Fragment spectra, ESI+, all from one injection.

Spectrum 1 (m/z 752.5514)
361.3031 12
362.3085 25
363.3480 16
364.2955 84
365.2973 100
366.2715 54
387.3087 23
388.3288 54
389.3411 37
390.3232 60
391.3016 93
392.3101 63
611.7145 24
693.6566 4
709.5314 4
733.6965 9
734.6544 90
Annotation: Best ion formula, uncertain: C43H77NO7P+. What was isolated is the M+2 isotope of that ion. (p = 0.62). RT = 55.9 min

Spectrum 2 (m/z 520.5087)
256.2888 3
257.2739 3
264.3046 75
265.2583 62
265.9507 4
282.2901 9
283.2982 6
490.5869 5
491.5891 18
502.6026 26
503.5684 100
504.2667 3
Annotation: Composition C34H66NO2+; not identified further. This scan alone may not settle the call. Much of the strong signal is not assigned to this ion. RT = 55.8 min

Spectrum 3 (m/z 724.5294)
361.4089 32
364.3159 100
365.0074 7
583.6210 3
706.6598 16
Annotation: Composition C41H75NO7P+; not identified further. This scan alone may not settle the call. RT = 55.3 min

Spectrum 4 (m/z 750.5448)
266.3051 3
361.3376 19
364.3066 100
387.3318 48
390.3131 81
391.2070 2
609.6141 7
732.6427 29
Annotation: Composition C43H77NO7P+; not identified further. This scan alone may not settle the call. RT = 55.8 min

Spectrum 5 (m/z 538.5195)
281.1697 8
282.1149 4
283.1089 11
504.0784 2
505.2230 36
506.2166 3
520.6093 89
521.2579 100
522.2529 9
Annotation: Best ion formula, uncertain: C34H68NO3+. Much of the strong signal is not assigned to this ion. RT = 55.8 min

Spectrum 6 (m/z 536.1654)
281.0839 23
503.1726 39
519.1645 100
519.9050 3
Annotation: Likely siloxane background ion. This scan alone may not settle the call. (p = 0.93). RT = 55.8 min

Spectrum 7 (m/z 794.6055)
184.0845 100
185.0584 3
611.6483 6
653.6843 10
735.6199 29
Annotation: Best ion formula, uncertain: C46H85NO7P+. This scan alone may not settle the call. RT = 55.6 min

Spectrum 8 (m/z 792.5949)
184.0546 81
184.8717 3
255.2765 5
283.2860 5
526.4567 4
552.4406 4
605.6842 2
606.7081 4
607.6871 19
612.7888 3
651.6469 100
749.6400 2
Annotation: Best ion formula, uncertain: C46H83NO7P+. This scan alone may not settle the call. Much of the strong signal is not assigned to this ion. RT = 55.3 min

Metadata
Organism or sample type: Homo sapiens
Acquired on: LTQ Orbitrap Velos
Preparation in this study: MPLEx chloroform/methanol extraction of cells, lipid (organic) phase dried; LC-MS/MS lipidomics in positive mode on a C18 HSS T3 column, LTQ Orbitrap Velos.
Treatment: icMERS-CoV infection
Material: primary lung fibroblasts
Time: 0 h
Method: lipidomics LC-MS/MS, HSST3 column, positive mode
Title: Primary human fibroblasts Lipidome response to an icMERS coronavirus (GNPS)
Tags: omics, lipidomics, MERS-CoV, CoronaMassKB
